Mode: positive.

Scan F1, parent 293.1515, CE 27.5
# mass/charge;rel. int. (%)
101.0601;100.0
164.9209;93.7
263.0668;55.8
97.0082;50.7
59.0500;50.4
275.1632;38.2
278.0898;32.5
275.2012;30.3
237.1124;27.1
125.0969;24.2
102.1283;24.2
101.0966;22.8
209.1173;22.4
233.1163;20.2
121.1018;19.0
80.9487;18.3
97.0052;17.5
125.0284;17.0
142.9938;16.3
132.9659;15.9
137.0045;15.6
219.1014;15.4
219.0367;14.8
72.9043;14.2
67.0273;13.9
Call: Tentative composition C15H26KO3+. This ion alone may not settle the call. The spectrum may be mixed. tR 1.1 min.

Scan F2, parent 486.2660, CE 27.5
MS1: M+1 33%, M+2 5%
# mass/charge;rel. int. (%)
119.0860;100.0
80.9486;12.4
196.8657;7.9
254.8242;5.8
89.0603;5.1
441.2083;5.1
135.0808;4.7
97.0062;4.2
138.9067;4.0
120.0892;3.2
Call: Small ions: 119.0860 C9H11+, 89.0603 C4H9O2+. tR 1.1 min.

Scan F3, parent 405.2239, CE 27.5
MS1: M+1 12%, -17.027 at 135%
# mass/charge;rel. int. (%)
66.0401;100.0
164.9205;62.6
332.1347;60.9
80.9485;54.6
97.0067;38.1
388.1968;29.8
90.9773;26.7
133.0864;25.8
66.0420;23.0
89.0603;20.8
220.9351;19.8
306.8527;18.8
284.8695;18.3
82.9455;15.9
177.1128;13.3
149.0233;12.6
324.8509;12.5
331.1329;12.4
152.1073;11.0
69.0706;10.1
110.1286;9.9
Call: Neutral losses: NH3 to 388.1968. Small ions: 152.1073 C9H14NO+, 149.0233 C8H5O3+, 133.0864 C6H13O3+, 89.0603 C4H9O2+. tR 1.6 min.

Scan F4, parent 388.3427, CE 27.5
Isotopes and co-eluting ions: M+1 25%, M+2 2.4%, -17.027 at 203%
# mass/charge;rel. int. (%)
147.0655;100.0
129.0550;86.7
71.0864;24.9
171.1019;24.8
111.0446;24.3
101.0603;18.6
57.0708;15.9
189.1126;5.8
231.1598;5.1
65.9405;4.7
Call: Likely Di(2-ethylhexyl) adipate, CCCCC(CC)COC(=O)CCCCC(=O)OCC(CC)CCCC (C22H42O4, [M+NH4]+). Class: Fatty Acyls. Confidence 0.71. tR 5.8 min.
Possible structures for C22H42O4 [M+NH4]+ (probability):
- Di(2-ethylhexyl) adipate, CCCCC(CC)COC(=O)CCCCC(=O)OCC(CC)CCCC, p=71%
- dioctan-2-yl hexanedioate, CCCCCCC(C)OC(=O)CCCCC(=O)OC(C)CCCCCC, p=3%
- not listed, p=26%
Peak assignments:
- 231.1598 C12H23O4+ loss of C10H23N
- 189.1126 C9H17O4+ loss of C13H29N
- 171.1019 C9H15O3+
- 147.0655 C6H11O4+
- 129.0550 C6H9O3+
- 111.0446 C6H7O2+
- 101.0603 C5H9O2+
- 71.0864 C5H11+
- 57.0708 C4H9+ from *CCCC

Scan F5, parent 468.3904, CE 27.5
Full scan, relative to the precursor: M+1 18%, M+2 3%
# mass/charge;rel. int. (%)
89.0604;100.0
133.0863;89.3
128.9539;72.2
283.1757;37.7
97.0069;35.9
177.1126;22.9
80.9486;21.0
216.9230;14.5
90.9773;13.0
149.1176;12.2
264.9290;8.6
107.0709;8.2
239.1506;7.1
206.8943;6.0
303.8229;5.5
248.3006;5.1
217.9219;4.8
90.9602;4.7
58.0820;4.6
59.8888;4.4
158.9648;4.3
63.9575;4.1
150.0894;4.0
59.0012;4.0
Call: Ion C24H54NO7+, likely [M+NH4]+ of C24H50O7; structure open. Confidence 0.79. tR 17.3 min.
Possible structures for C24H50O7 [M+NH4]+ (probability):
- Hexaethylene glycol monododecyl ether, CCCCCCCCCCCCOCCOCCOCCOCCOCCOCCO, p=28%
- not listed, p=72%
Peak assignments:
- 283.1757 C12H27O7+ loss of C12H27N
- 239.1506 C10H23O6+
- 149.1176 C7H17O3+
- 107.0709 C4H11O3+

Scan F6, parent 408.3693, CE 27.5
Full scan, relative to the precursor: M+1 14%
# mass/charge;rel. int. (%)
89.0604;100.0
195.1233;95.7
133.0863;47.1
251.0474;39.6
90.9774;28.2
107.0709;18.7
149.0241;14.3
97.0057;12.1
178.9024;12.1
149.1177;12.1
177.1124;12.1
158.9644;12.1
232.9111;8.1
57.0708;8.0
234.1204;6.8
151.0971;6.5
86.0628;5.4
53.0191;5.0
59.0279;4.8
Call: Tentative composition C22H50NO5+. Confidence 0.64. tR 17.7 min.
Possible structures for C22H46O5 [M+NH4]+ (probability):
- 2-[2-[2-(2-tetradecoxyethoxy)ethoxy]ethoxy]ethanol, CCCCCCCCCCCCCCOCCOCCOCCOCCO, p=39%
- CCCCCCCCCCCCC(C)OCCOCCOCCOCCO (in silico), p=3%
- not listed, p=58%
Peak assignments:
- 195.1233 C8H19O5+
- 151.0971 C6H15O4+
- 149.1177 C7H17O3+
- 107.0709 C4H11O3+
- 57.0708 C4H9+

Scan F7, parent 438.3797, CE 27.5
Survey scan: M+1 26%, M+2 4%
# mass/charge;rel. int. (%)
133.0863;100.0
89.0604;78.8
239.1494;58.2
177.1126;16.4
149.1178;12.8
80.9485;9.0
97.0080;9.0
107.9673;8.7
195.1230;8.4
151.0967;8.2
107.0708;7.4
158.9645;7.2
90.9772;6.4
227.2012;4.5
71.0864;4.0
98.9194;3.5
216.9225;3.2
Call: Ion C23H52NO6+, likely [M+NH4]+ of C23H48O6; structure open. Confidence 0.87. tR 25.5 min.
Possible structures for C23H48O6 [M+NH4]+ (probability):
- 2-[2-[2-[2-(2-tridecoxyethoxy)ethoxy]ethoxy]ethoxy]ethanol, CCCCCCCCCCCCCOCCOCCOCCOCCOCCO, p=13%
- CCCCCCCCCCCC(C)OCCOCCOCCOCCOCCO (in silico), p=8%
- CCCCCCCC(CCCCC)OCCOCCOCCOCCOCCO, p=3%
- not listed, p=76%
Peak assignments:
- 239.1494 C10H23O6+ loss of C13H29N
- 227.2012 C14H27O2+
- 195.1230 C8H19O5+
- 151.0967 C6H15O4+
- 149.1178 C7H17O3+
- 107.0708 C4H11O3+

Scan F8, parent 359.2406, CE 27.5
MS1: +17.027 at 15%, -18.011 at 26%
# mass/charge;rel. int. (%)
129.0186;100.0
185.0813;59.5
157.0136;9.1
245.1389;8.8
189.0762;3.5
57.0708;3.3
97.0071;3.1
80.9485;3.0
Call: Tentative composition C17H36NaO6+. This ion alone may not settle the call. tR 26.8 min.

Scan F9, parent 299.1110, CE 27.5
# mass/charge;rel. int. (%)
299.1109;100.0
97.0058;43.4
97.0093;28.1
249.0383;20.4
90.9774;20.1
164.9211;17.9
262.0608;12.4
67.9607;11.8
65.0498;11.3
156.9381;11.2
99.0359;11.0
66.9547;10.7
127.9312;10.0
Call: Tentative composition C12H20NaO7+. A better scan would help confirm this. The spectrum may be mixed. tR 33.0 min.

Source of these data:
Sample origin: Homo sapiens
Acquired on: Thermo Q Exactive Orbitrap
Study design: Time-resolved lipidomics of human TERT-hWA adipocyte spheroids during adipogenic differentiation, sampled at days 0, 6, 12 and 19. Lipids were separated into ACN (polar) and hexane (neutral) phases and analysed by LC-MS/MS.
Run details: material: Adipocyte spheroids; extract: ACN phase; strain: TERT-hWA; treatment: adipogenic differentiation cocktail; method: ACN phase; reversed phase C18; positive mode; time: day 6
Dataset: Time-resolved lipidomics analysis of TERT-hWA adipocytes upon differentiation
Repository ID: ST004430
